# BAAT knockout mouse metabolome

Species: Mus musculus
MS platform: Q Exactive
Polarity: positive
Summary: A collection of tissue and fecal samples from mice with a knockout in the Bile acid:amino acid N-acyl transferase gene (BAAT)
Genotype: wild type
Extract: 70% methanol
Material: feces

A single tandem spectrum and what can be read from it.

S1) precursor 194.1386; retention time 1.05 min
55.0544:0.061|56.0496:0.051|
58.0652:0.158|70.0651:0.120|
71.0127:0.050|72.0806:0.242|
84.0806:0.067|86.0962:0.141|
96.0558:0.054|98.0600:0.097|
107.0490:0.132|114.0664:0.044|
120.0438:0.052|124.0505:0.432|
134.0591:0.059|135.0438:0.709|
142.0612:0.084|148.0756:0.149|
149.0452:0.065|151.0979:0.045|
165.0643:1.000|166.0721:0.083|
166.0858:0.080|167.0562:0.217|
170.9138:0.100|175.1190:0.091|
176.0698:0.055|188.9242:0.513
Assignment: By mass alone: 86.0962 C5H12N+, 72.0806 C4H10N+, 58.0652 C3H8N+.
